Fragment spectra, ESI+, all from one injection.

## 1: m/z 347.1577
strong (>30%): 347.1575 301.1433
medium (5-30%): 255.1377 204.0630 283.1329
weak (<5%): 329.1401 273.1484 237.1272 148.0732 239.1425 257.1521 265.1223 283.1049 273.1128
Composition C16H24N2NaO5+; not identified further. This scan alone may not settle the call. Retention 10.0 min.

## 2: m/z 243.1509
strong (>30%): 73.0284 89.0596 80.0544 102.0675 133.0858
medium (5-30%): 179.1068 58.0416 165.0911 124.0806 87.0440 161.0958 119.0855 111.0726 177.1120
Small ions: 119.0855 C9H11+. Retention 10.1 min.

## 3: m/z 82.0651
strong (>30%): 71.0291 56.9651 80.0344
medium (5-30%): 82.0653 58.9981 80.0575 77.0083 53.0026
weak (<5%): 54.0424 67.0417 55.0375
Composition C5H8N+; not identified further. Another ion of the same compound would help confirm this. Some main peaks are unassigned, so the spectrum may be mixed. Retention 10.1 min.

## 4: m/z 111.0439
strong (>30%): 111.0440 [C6H7O2+ precursor]
medium (5-30%): 65.0387 [C5H5+ loss of CH2O2] 93.0698 55.0546 [C4H7+ loss of C2O2] 91.0542 83.0491 [C5H7O+ loss of CO]
weak (<5%): 55.0182 [C3H3O+ loss of C3H4O] 97.0095 88.0044 69.0700 93.0335 [C6H5O+ loss of H2O] 69.0336 [C4H5O+ loss of C2H2O] 95.0492 53.0389 [C4H5+ loss of C2H2O2]
Ion C6H7O2+, likely [M+H]+ of C6H6O2; structure open. (p = 0.73). Retention 10.1 min.

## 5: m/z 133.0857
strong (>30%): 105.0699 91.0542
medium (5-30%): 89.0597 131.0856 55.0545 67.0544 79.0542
Composition C6H13O3+; not identified further. Possibly formed in the source. Some main peaks are unassigned, so the spectrum may be mixed. Retention 10.1 min.

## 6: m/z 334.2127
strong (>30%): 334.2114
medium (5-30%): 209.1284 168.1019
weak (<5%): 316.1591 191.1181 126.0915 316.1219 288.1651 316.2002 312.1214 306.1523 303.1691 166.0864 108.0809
Tentative formulas, best first: C18H28N3O3+ (49% of fragment height). If right, neutral C18H27N3O3, [M+H]+. Under C18H28N3O3+: fragment formulas: 209.1284 C11H17N2O2+, 191.1181 C11H15N2O+, 168.1019 C9H14NO2+, 166.0864 C9H12NO2+, 126.0915 C7H12NO+, 108.0809 C7H10N+. Retention 10.1 min.

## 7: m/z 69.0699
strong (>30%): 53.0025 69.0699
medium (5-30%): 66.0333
Best ion formula, uncertain: C5H9+. This scan alone may not settle the call. Retention 10.1 min.

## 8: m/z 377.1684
strong (>30%): 377.1694 [C17H26N2NaO6+ precursor]
medium (5-30%): 244.0952 [C12H15NNaO3+ loss of C5H11NO3] 252.0838 [C10H15NNaO5+ loss of C7H11NO] 220.0576 [C9H11NNaO4+ loss of C8H15NO2] 234.0734 [C10H13NNaO4+ loss of C7H13NO2] 222.0740 [C9H13NNaO4+ loss of C8H13NO2] 89.0597 [C4H9O2+]
weak (<5%): 259.1418 [C13H20N2NaO2+ loss of C4H6O4] 257.1037 [C15H15NO3+•] 359.1574 [C17H24N2NaO5+ loss of H2O] 133.0652 [C9H9O+] 313.1068 207.0517 [C10H9NO4+•] 252.1409
Best ion formula, uncertain: C17H26N2NaO6+. Another ion of the same compound would help confirm this. (p = 0.58). Retention 10.1 min.

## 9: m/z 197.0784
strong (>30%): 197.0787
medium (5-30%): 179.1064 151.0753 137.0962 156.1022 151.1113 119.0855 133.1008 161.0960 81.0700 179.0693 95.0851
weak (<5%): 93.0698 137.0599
Best ion formula, uncertain: C8H14NaO4+. Another ion of the same compound would help confirm this. Retention 10.1 min.

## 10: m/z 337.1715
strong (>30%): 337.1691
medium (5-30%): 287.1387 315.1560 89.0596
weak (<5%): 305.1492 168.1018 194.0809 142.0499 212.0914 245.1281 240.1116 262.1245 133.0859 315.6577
Small ions: 142.0499 C6H8NO3+, 133.0859 C6H13O3+, 89.0596 C4H9O2+. Commonly read as 133.0859 (polyethylene glycol unit), 89.0596 (polyethylene glycol unit), though other structures fit. Retention 10.2 min.

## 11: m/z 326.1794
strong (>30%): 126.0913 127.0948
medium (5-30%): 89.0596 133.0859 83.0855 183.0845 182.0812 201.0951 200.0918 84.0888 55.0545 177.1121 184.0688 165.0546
Small ions: 133.0859 C6H13O3+, 126.0913 C7H12NO+, 89.0596 C4H9O2+, 83.0855 C6H11+, 55.0545 C4H7+. Commonly read as 133.0859 (polyethylene glycol unit), 89.0596 (polyethylene glycol unit), though other structures fit. Retention 10.2 min.

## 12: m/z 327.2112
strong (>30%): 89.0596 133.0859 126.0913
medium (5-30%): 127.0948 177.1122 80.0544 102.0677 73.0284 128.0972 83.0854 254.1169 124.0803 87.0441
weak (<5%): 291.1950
Small ions: 133.0859 C6H13O3+, 126.0913 C7H12NO+, 89.0596 C4H9O2+, 87.0441 C4H7O2+, 83.0854 C6H11+, 73.0284 C3H5O2+. Commonly read as 133.0859 (polyethylene glycol unit), 89.0596 (polyethylene glycol unit), though other structures fit. Retention 10.2 min.

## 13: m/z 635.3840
strong (>30%): 89.0596 [C4H9O2+ from *CCOCCO] 133.0859 [C6H13O3+ from *CCOCCOCCO]
medium (5-30%): 177.1120 [C8H17O4+ from *CCOCCOCCOCCO] 87.0440 [C4H7O2+]
weak (<5%): 131.0703 [C6H11O3+] 175.0967 73.0648
Likely HO-PEG14-OH, OCCOCCOCCOCCOCCOCCOCCOCCOCCOCCOCCOCCOCCOCCO (C28H58O15, [M+H]+). Class: Organooxygen compounds. (p = 0.83). Retention 10.2 min.
Possible structures for C28H58O15 [M+H]+ (probability): HO-PEG14-OH, OCCOCCOCCOCCOCCOCCOCCOCCOCCOCCOCCOCCOCCOCCO 0.83 | not listed 0.17

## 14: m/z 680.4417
strong (>30%): 89.0597 [C4H9O2+] 133.0859 [C6H13O3+]
medium (5-30%): 177.1121 [C8H17O4+] 680.4426 [C30H66NO15+ precursor] 87.0441 [C4H7O2+] 635.3845 [C28H59O15+ loss of C2H7N] 131.0704 [C6H11O3+]
weak (<5%): 221.1381 [C10H21O5+] 175.0965 107.0702
Ion C30H66NO15+, likely [M+NH4]+ of C30H62O15; structure open. Class: Organooxygen compounds. (p = 0.87). Retention 10.2 min.
Possible structures for C30H62O15 [M+NH4]+ (probability): CCOCCOCCOCCOCCOCCOCCOCCOCCOCCOCCOCCOCCOCCOCCO 0.43 | OCCOCCOCCOCCOCCOCCOCCCCOCCOCCOCCOCCOCCOCCOCCO 0.17 | not listed 0.40

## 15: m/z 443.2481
strong (>30%): 73.0284 [C3H5O2+] 89.0597 [C4H9O2+] 133.0859 [C6H13O3+]
medium (5-30%): 177.1122 [C8H17O4+]
weak (<5%): 205.1079 87.0440 269.0866 86.0963 117.0546
Ion C19H39O11+, likely [M+H]+ of C19H38O11; structure open. (p = 0.76). Retention 10.2 min.
Possible structures for C19H38O11 [M+H]+ (probability): O=COCCOCCOCCOCCOCCOCCOCCOCCOCCO (in silico) 0.17 | O=C(O)CCOCCOCCOCCOCCOCCOCCOCCOCCO 0.05 | not listed 0.78

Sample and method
Organism: Homo sapiens
Treatment: vegan diet
Extract: lyophilized
Method: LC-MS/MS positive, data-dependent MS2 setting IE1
Material: stool
Dataset: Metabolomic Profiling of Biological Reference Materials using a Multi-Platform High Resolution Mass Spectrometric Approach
